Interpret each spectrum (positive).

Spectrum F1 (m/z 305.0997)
STRONG, > 10 %: 231.100 [C12H16NaO3+ (loss of C2H2O3)] 245.115 273.088 305.101 [precursor]. WEAK, ≤ 10 %: 173.096 [C12H13O+ (loss of C2H5NaO5)] 185.096 [C13H13O+ (loss of CH5NaO5)] 199.111 203.106 217.122 221.117 [C13H17O3+ (loss of CHNaO3)] 227.107 231.137 245.077 245.152 247.132 259.131 287.131 287.166.
ID: Tentative composition C14H18NaO6+. This scan alone may not settle the call. RT = 9.4 min

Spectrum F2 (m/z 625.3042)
STRONG, > 10 %: 122.071 123.080 [C8H11O+] 124.087.
ID: Ion formula C26H50NaO15+; adduct and structure open. Likely class: Carboxylic acids and derivatives. Another ion of the same compound would help confirm this. RT = 9.4 min

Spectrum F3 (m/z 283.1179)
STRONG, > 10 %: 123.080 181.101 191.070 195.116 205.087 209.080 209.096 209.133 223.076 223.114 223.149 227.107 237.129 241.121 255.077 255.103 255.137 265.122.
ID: Reads as calcium adduct ion (CaC9H22N3O3Na+). RT = 9.5 min

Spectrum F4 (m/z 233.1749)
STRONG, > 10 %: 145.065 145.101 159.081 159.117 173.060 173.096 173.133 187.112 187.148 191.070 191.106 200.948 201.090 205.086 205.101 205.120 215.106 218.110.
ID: Formula: undetermined. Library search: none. RT = 9.5 min

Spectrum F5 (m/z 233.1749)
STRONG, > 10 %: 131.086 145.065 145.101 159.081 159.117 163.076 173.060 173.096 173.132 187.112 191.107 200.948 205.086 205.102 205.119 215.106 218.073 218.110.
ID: Formula: undetermined. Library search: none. RT = 9.7 min

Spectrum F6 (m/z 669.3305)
STRONG, > 10 %: 122.071 123.079 [C6H12NaO+].
ID: Ion C28H54NaO16+, likely [M+Na]+ of C28H54O16; structure open. Likely class: Carboxylic acids and derivatives. Another ion of the same compound would help confirm this. RT = 9.7 min

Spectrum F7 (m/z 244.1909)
STRONG, > 10 %: 56.049 [C3H6N+ (loss of C10H20O3)] 59.049 [C3H7O+ (loss of C10H19NO2)] 83.049 [C5H7O+ (loss of C8H19NO2)] 88.075 [C4H10NO+ (loss of C9H16O2)] 98.060 [C5H8NO+ (loss of C8H18O2)] 116.070 [C5H10NO2+ (loss of C8H16O)] 128.107 [C7H14NO+ (loss of C6H12O2)] 140.107 [C8H14NO+ (loss of C5H12O2)] 146.118 [C7H16NO2+ (loss of C6H10O)] 244.190 [precursor]. WEAK, ≤ 10 %: 58.065 [C3H8N+ (loss of C10H18O3)] 72.081 [C4H10N+ (loss of C9H16O3)] 170.117 [C9H16NO2+ (loss of C4H10O)] 171.080 216.101.
ID: [M+H]+ of C13H25NO3; best candidate, uncertain: CC(C)(O)CON1C(C)(C)CC(=O)CC1(C)C. RT = 9.7 min.
Chance of each structure for C13H25NO3 [M+H]+: 0.63 CC(C)(O)CON1C(C)(C)CC(=O)CC1(C)C | 0.07 CC(C)(O)CON1CCC(=O)C(C)(C)C1(C)C | 0.30 not listed

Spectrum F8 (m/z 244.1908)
STRONG, > 10 %: 56.049 [C3H6N+ (loss of C10H20O3)] 59.049 [C3H7O+ (loss of C10H19NO2)] 83.049 [C5H7O+ (loss of C8H19NO2)] 88.076 [C4H10NO+ (loss of C9H16O2)] 116.070 [C5H10NO2+ (loss of C8H16O)] 128.107 [C7H14NO+ (loss of C6H12O2)] 140.107 [C8H14NO+ (loss of C5H12O2)] 146.118 [C7H16NO2+ (loss of C6H10O)] 244.190 [precursor]. WEAK, ≤ 10 %: 72.081 [C4H10N+ (loss of C9H16O3)] 98.060 [C5H8NO+ (loss of C8H18O2)] 170.117 [C9H16NO2+ (loss of C4H10O)] 171.081 229.101.
ID: [M+H]+ of C13H25NO3; best candidate, uncertain: CC(C)(O)CON1C(C)(C)CC(=O)CC1(C)C. RT = 9.8 min.
Chance of each structure for C13H25NO3 [M+H]+: 0.63 CC(C)(O)CON1C(C)(C)CC(=O)CC1(C)C | 0.07 CC(C)(O)CON1CCC(=O)C(C)(C)C1(C)C | 0.30 not listed

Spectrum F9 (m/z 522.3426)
STRONG, > 10 %: 110.096 [C7H12N+] 416.316 [C26H42NO3+ (loss of C3H6O4)] 434.327 [C26H44NO4+ (loss of C3H4O3)] 504.348 505.351. WEAK, ≤ 10 %: 111.100 417.320 435.330 486.323 [C29H44NO5+ (loss of 2 H2O)].
ID: Ion C29H48NO7+, likely [M+H]+ of C29H47NO7; structure open. This scan alone may not settle the call. RT = 9.8 min

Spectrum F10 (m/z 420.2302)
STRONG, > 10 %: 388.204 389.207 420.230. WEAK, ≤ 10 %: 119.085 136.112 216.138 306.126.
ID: Mass differences fit CH4O to 388.204. Small ions: 136.112 C9H14N+, 119.085 C9H11+. Formula candidates: C23H35NO4P+ 0.37; C24H35ClNO3+ 0.11. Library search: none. RT = 9.9 min

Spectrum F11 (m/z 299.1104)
STRONG, > 10 %: 211.058 [C8H12NaO5+ (loss of C4H8O2)] 271.079 [C10H16NaO7+ (loss of C2H4)] 299.110 [precursor]. WEAK, ≤ 10 %: 147.082 179.032 [C7H8NaO4+ (loss of C5H12O3)] 211.112 225.074 [C9H14NaO5+ (loss of C3H6O2)] 225.129 239.109 239.144 253.123 253.158 269.153 281.156.
ID: [M+Na]+ of C12H20O7, probably Triethyl citrate, CCOC(=O)CC(O)(CC(=O)OCC)C(=O)OCC. RT = 10.2 min.
Chance of each structure for C12H20O7 [M+Na]+: 0.90 Triethyl citrate, CCOC(=O)CC(O)(CC(=O)OCC)C(=O)OCC | 0.10 not listed

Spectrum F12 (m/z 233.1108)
STRONG, > 10 %: 151.033 [C7H7N2S+ (loss of C6H10)] 233.112 [precursor].
ID: Ion C13H17N2S+, likely [M+H]+ of C13H16N2S; structure open. This scan alone may not settle the call. RT = 10.4 min.
Chance of each structure for C13H16N2S [M+H]+: 0.29 N-Cyclohexyl-1,3-benzothiazol-2-amine, c1ccc2sc(NC3CCCCC3)nc2c1 | 0.71 not listed

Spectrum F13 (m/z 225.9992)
STRONG, > 10 %: 179.994 [C8H6NS2+ (loss of CH2O2)] 207.989 [C9H6NOS2+ (loss of H2O)] 225.999 [precursor]. WEAK, ≤ 10 %: 198.004 [C8H8NOS2+ (loss of CO)].
ID: [M+H]+ of C9H7NO2S2, probably 2-(1,3-benzothiazol-2-ylsulfanyl)acetic acid, O=C(O)CSc1nc2ccccc2s1. Likely class: Benzothiazoles. RT = 10.6 min.
Chance of each structure for C9H7NO2S2 [M+H]+: 0.79 2-(1,3-benzothiazol-2-ylsulfanyl)acetic acid, O=C(O)CSc1nc2ccccc2s1 | 0.21 not listed

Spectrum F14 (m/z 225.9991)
STRONG, > 10 %: 179.994 [C8H6NS2+ (loss of CH2O2)] 207.989 [C9H6NOS2+ (loss of H2O)] 226.000 [precursor]. WEAK, ≤ 10 %: 198.005 [C8H8NOS2+ (loss of CO)].
ID: [M+H]+ of C9H7NO2S2, probably 2-(1,3-benzothiazol-2-ylsulfanyl)acetic acid, O=C(O)CSc1nc2ccccc2s1. Likely class: Benzothiazoles. RT = 10.6 min.
Chance of each structure for C9H7NO2S2 [M+H]+: 0.79 2-(1,3-benzothiazol-2-ylsulfanyl)acetic acid, O=C(O)CSc1nc2ccccc2s1 | 0.21 not listed

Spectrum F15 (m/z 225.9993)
STRONG, > 10 %: 179.994 [C8H6NS2+ (loss of CH2O2)] 207.989 [C9H6NOS2+ (loss of H2O)] 226.000 [precursor]. WEAK, ≤ 10 %: 198.005 [C8H8NOS2+ (loss of CO)].
ID: [M+H]+ of C9H7NO2S2, probably 2-(1,3-benzothiazol-2-ylsulfanyl)acetic acid, O=C(O)CSc1nc2ccccc2s1. Likely class: Benzothiazoles. RT = 10.7 min.
Chance of each structure for C9H7NO2S2 [M+H]+: 0.79 2-(1,3-benzothiazol-2-ylsulfanyl)acetic acid, O=C(O)CSc1nc2ccccc2s1 | 0.21 not listed

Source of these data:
Source given for the study: environmental samples
Instrument: Q Exactive
Preparation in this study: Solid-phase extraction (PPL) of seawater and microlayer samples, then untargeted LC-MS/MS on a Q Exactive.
Material: total organic matter
Extract: solid-phase extraction (PPL)
Setting: seaspray mesocosm
Title: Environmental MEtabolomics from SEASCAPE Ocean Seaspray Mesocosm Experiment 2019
